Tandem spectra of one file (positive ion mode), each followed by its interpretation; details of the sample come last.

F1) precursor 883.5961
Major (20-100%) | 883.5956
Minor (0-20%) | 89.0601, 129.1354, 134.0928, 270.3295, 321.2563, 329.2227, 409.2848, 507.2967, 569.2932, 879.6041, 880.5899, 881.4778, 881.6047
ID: By mass alone: 89.0601 C4H9O2+. Possible markers: 89.0601 (polyethylene glycol unit). It comes off at 6.6 min.

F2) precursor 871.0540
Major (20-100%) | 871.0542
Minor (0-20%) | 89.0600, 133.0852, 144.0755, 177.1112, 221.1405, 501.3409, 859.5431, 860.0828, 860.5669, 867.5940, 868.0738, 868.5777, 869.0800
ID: By mass alone: 89.0600 C4H9O2+. Possible markers: 89.0600 (polyethylene glycol unit). It comes off at 7.2 min.

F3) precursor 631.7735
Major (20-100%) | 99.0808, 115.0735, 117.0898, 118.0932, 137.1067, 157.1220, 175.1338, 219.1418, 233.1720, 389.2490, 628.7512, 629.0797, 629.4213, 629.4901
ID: By mass alone: 157.1220 C9H17O2+, 137.1067 C8H13N2+, 99.0808 C6H11O+. It comes off at 8.8 min.

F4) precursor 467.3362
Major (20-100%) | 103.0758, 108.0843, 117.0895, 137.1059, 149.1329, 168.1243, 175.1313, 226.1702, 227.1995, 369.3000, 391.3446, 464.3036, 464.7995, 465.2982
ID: Best ion formula, uncertain: C27H47O6+. This scan alone may not settle the call. It comes off at 6.1 min.

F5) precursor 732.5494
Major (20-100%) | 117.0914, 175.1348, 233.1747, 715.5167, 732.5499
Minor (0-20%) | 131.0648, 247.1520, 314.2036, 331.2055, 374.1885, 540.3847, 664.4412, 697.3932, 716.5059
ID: Best ion formula, uncertain: C36H78NO13+. This scan alone may not settle the call. It comes off at 5.4 min.

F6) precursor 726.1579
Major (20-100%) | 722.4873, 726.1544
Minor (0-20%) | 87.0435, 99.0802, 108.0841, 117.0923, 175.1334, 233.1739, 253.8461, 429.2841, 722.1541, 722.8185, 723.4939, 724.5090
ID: By mass alone: 99.0802 C6H11O+, 87.0435 C4H7O2+. It comes off at 9.2 min.

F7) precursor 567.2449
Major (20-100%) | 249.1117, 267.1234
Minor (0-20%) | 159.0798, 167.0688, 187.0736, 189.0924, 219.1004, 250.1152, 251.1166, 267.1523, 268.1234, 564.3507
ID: C28H39O12+; most likely C28H38O12 as [M+H]+. No structure assigned. It comes off at 2.7 min.
Chance of each structure for C28H38O12 [M+H]+: COc1cc(C2c3c(cc(OC)c(O)c3OC)CC(CO)C2COC2OC(C)C(O)C(O)C2O)cc(OC)c1O: 0.30; COc1cc(C2c3cc(OC)c(O)c(OC)c3CC(CO)C2COC2OC(C)C(O)C(O)C2O)cc(OC)c1O: 0.14; COc1cc(C2c3c(cc(OC)c(O)c3OC)CC(COC3OC(C)C(O)C(O)C3O)C2CO)cc(OC)c1O: 0.07; not listed: 0.49
Peak assignments: 159.0798: C11H11O+; 219.1004: C13H15O3+; 249.1117: C14H17O4+; 267.1234: C14H19O5+

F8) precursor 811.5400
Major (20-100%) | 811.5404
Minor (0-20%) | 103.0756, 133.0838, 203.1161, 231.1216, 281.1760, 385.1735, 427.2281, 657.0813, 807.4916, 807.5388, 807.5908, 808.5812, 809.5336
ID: By mass alone: 103.0756 C5H11O2+. It comes off at 6.0 min.

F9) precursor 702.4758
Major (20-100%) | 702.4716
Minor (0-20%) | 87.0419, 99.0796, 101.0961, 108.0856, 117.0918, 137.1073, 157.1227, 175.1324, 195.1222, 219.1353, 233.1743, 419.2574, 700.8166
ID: By mass alone: 157.1227 C9H17O2+, 137.1073 C8H13N2+, 101.0961 C6H13O+. It comes off at 8.8 min.

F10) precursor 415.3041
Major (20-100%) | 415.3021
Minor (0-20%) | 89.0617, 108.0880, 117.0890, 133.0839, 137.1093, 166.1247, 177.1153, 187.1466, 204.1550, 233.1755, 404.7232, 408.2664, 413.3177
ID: Not annotated. It comes off at 6.0 min.

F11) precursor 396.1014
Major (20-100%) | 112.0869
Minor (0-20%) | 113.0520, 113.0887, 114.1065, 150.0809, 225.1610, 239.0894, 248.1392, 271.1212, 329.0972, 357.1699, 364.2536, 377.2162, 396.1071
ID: By mass alone: 112.0869 C5H10N3+. It comes off at 2.5 min.

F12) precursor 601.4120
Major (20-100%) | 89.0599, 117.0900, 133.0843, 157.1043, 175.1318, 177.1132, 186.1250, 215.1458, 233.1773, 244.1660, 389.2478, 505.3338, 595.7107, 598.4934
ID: By mass alone: 89.0599 C4H9O2+. Possible markers: 89.0599 (polyethylene glycol unit). It comes off at 7.2 min.

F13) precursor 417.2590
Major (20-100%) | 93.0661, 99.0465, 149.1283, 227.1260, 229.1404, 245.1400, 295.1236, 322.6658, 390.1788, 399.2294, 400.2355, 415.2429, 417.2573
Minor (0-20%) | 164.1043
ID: By mass alone: 149.1283 C6H17N2O2+. It comes off at 4.5 min.

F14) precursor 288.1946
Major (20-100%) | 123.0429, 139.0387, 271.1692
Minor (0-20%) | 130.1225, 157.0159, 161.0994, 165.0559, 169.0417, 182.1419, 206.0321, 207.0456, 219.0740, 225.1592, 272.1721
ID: By mass alone: 130.1225 C7H16NO+. It comes off at 1.6 min.

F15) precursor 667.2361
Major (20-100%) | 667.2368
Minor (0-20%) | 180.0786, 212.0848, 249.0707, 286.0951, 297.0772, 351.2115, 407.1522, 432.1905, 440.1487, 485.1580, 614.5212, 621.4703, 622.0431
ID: Best ion formula, uncertain: C33H40NaO13+. It comes off at 3.6 min.

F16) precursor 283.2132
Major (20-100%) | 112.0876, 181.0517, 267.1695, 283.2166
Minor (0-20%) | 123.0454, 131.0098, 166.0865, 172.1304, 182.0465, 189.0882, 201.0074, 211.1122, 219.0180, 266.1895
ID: Tentative formulas, best first: C14H27N4O2+, score 0.13. By mass alone: 166.0865 C9H12NO2+. It comes off at 2.7 min.

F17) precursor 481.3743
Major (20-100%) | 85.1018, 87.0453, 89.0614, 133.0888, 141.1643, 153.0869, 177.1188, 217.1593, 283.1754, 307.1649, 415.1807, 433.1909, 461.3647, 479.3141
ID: Best ion formula, uncertain: C25H53O8+. This spectrum alone may not be enough to confirm it. Some main peaks are unassigned, so the spectrum may be mixed. It comes off at 6.0 min.

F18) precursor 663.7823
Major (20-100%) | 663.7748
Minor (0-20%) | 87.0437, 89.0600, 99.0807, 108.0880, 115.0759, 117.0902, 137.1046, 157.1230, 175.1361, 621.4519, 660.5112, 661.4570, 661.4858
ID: By mass alone: 115.0759 C6H11O2+, 99.0807 C6H11O+, 89.0600 C4H9O2+, 87.0437 C4H7O2+. Possible markers: 89.0600 (polyethylene glycol unit). It comes off at 8.6 min.

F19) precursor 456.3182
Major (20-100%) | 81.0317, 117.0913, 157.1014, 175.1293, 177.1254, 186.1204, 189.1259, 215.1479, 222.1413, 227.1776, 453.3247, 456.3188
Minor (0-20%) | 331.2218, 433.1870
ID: Best ion formula, uncertain: C21H46NO9+. This scan alone may not settle the call. Some main peaks are unassigned, so the spectrum may be mixed. It comes off at 6.2 min.

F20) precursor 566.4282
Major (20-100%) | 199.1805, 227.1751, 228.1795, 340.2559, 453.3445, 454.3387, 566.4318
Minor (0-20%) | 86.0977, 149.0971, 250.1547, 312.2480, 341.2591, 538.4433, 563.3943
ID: Unassigned. It comes off at 5.9 min.

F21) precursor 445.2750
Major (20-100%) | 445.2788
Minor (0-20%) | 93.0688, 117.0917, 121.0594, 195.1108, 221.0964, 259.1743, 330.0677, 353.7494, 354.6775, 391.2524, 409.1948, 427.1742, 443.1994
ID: No confident match or formula. It comes off at 4.0 min.

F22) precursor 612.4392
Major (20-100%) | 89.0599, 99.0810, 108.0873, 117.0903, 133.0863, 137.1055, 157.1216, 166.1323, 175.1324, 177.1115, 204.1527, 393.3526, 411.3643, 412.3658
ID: By mass alone: 133.0863 C6H13O3+, 99.0810 C6H11O+, 89.0599 C4H9O2+. Possible markers: 133.0863 (polyethylene glycol unit), 89.0599 (polyethylene glycol unit). It comes off at 7.2 min.

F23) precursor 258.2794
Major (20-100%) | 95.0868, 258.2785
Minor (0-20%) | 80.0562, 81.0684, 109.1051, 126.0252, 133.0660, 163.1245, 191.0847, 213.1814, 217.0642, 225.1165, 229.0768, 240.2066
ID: Best ion formula, uncertain: C16H36NO+. This scan alone may not settle the call. It comes off at 4.8 min.

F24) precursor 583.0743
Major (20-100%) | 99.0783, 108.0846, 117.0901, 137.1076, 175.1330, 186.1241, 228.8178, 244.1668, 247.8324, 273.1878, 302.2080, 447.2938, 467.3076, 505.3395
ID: By mass alone: 137.1076 C8H13N2+. It comes off at 8.8 min.

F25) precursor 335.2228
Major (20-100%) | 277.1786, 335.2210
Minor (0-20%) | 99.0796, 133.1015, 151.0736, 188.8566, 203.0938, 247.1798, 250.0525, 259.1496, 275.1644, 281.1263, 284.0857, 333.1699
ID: Ion formula C20H31O4+; adduct and structure open. This scan alone may not settle the call. It comes off at 3.7 min.

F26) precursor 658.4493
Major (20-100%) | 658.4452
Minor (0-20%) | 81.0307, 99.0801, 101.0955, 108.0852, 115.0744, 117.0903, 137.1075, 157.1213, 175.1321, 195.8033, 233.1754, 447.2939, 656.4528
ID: By mass alone: 137.1075 C8H13N2+, 99.0801 C6H11O+. It comes off at 9.0 min.

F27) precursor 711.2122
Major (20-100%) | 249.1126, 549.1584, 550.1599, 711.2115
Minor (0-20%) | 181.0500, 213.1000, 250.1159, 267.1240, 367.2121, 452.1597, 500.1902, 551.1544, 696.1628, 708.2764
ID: Best ion formula, uncertain: C30H40NaO18+. This scan alone may not settle the call. It comes off at 2.6 min.
Peak assignments: 181.0500: C9H9O4+; 249.1126: C14H17O4+; 367.2121: C20H31O6+; 500.1902: C23H32O12+•; 551.1544: C29H27O11+; 711.2115: precursor

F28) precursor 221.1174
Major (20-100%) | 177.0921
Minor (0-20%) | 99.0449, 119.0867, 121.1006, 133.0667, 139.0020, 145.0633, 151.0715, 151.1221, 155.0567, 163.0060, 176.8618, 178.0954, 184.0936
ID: Ion formula C13H17O3+; adduct and structure open. This scan alone may not settle the call. It comes off at 2.9 min.

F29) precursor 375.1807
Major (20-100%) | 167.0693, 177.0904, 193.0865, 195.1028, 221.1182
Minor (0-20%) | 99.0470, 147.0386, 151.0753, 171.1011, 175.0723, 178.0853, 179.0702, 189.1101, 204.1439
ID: C21H27O6+; most likely C21H26O6 as [M+H]+. No structure assigned. This scan alone may not settle the call. It comes off at 2.9 min.
Chance of each structure for C21H26O6 [M+H]+: Hexahydrocurcumin, COc1cc(CCC(=O)CC(O)CCc2ccc(O)c(OC)c2)ccc1O: 0.04; CC=Cc1cc(OC)c(O)c(C(CO)Cc2cc(OC)c(O)c(OC)c2)c1: 0.04; COc1cc(C2Oc3c(OC)cc(CCCO)cc3C2C)cc(OC)c1O (in silico): 0.03; not listed: 0.89
Peak assignments: 151.0753: C9H11O2+; 167.0693: C9H11O3+; 171.1011: C9H15O3+; 177.0904: C11H13O2+; 179.0702: C10H11O3+; 193.0865: C11H13O3+
